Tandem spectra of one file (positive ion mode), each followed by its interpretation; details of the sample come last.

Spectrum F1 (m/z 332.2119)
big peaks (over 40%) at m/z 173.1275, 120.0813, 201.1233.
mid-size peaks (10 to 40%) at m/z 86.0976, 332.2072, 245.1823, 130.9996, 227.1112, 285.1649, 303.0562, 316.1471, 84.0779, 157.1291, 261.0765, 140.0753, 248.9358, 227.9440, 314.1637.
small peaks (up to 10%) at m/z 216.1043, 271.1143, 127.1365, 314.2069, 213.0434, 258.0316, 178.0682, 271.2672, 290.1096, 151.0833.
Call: Not annotated. Eluted at 183 s.

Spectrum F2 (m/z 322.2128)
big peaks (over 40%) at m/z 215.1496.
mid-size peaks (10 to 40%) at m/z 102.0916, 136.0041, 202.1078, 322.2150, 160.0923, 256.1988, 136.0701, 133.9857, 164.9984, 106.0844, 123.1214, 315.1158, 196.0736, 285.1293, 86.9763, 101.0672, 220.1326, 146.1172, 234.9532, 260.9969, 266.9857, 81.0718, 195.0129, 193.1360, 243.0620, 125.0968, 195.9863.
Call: Fragments with one fitting formula: 146.1172 C7H16NO2+, 102.0916 C5H12NO+. Eluted at 183 s.

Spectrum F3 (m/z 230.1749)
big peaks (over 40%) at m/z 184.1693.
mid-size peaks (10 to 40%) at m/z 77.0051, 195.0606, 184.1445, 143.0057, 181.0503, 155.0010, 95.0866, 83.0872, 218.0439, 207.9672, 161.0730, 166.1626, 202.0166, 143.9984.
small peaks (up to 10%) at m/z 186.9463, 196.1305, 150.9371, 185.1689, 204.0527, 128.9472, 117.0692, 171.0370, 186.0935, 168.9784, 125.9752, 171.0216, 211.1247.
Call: Likely formula C12H23NO3 ([M+H]+, ion C12H24NO3+). Much of the strong signal is not assigned to this ion. Eluted at 185 s.

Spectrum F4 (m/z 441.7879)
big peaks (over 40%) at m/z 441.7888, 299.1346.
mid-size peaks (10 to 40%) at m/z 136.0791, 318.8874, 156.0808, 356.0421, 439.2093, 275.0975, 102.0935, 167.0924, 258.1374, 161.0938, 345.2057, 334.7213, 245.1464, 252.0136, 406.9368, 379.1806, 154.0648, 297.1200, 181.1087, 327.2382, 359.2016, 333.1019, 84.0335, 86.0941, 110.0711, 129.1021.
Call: Fragments with one fitting formula: 167.0924 C7H11N4O+, 156.0808 C11H10N+, 129.1021 C6H13N2O+, 110.0711 C5H8N3+. Eluted at 185 s.

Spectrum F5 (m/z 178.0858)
big peaks (over 40%) at m/z 132.0806 [C9H10N+ (loss of CH2O2)], 178.0848 [precursor].
mid-size peaks (10 to 40%) at m/z 133.0838, 129.0545, 146.9310, 102.9402, 171.9508, 138.0555 [C7H8NO2+ (loss of C3H4)], 118.8927.
small peaks (up to 10%) at m/z 128.0122, 117.0556, 167.0258, 148.9752, 162.0483, 104.0409, 161.0819, 135.9226, 124.0823, 134.9729.
Call: Ion formula probably C10H12NO2+. Eluted at 186 s.

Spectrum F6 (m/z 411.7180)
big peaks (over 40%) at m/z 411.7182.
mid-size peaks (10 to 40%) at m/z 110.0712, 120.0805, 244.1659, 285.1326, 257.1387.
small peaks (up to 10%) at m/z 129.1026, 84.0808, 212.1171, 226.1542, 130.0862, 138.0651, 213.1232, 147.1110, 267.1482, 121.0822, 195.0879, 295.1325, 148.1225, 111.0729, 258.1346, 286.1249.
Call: Fragments with one fitting formula: 130.0862 C6H12NO2+, 120.0805 C8H10N+, 110.0712 C5H8N3+, 84.0808 C5H10N+. Eluted at 191 s.

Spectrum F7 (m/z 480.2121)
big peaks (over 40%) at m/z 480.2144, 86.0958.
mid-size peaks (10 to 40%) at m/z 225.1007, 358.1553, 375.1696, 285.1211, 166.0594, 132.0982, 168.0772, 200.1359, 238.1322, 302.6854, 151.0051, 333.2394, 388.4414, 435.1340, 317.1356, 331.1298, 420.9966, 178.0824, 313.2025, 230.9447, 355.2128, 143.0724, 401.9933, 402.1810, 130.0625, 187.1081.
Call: Fragments with one fitting formula: 86.0958 C5H12N+. Eluted at 195 s.

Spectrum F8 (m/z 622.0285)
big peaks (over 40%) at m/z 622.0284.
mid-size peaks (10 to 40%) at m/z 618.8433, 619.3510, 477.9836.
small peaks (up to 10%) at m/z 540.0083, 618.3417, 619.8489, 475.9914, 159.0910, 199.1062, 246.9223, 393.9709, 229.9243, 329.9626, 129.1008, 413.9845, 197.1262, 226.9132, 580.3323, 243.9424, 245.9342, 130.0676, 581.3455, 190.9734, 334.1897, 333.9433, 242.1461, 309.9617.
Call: Fragments with one fitting formula: 159.0910 C10H11N2+. Eluted at 197 s.

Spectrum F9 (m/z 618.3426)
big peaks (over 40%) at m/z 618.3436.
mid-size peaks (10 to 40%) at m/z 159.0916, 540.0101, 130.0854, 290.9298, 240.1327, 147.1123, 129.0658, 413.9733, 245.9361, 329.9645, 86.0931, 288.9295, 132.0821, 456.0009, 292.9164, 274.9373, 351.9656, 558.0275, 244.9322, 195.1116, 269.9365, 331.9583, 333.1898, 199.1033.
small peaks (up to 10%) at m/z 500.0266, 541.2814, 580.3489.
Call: Fragments with one fitting formula: 159.0916 C10H11N2+, 147.1123 C6H15N2O2+, 129.0658 C5H9N2O2+. Eluted at 197 s.

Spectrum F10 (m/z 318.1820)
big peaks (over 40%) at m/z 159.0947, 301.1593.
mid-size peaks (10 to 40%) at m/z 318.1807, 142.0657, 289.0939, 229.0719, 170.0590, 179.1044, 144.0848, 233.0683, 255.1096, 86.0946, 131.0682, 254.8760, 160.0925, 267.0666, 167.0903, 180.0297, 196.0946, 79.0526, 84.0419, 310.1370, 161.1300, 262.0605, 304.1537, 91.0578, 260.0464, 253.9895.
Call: Composition C17H24N3O3+; not identified further. A better scan would help confirm this. Much of the strong signal is not assigned to this ion. Eluted at 199 s.

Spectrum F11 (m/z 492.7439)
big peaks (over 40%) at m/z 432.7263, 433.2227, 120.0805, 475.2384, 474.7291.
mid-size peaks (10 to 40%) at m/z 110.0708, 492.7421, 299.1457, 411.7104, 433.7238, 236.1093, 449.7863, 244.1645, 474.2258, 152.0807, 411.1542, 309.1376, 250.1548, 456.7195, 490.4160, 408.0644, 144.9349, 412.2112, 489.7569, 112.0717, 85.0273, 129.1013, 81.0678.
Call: Fragments with one fitting formula: 120.0805 C8H10N+, 110.0708 C5H8N3+. Eluted at 208 s.

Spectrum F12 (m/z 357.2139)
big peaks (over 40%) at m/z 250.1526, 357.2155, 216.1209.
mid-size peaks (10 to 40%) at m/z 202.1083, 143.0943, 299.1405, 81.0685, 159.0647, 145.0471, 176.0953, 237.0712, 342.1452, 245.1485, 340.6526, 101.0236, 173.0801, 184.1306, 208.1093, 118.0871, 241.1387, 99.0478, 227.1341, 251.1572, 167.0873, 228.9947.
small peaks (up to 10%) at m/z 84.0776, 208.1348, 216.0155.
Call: Fragments with one fitting formula: 101.0236 C4H5O3+. Eluted at 209 s.

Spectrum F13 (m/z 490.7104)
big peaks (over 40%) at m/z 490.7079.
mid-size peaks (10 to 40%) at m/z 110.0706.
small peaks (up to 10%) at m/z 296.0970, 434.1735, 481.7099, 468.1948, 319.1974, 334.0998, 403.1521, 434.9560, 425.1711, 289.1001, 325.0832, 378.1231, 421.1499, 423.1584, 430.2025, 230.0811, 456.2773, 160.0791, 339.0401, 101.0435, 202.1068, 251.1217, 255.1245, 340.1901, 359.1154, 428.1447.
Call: Fragments with one fitting formula: 110.0706 C5H8N3+. Eluted at 211 s.

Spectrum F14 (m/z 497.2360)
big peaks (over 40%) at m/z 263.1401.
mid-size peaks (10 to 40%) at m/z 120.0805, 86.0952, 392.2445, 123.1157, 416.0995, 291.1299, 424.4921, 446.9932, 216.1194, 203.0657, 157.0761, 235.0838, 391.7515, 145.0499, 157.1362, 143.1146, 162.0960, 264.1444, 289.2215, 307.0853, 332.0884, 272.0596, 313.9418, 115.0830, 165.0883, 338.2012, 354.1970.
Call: Fragments with one fitting formula: 157.0761 C10H9N2+, 120.0805 C8H10N+. Eluted at 213 s.

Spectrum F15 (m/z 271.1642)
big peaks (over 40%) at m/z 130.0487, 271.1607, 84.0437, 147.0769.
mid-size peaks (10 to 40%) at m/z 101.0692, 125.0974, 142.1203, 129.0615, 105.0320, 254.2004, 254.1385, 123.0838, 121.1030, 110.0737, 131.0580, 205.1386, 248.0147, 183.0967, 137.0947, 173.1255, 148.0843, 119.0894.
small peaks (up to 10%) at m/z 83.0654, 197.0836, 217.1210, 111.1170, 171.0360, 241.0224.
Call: Precursor loses NH3 to 254.1385. Fragments with one fitting formula: 111.1170 C8H15+, 84.0437 C4H6NO+. Eluted at 216 s.

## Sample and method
Source: Homo sapiens
Acquired on: maXis 4G
Preparation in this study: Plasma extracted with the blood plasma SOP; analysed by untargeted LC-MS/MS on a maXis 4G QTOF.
Material: blood plasma
Clinical group: healthy
Title: Nobel twin study blood plasma
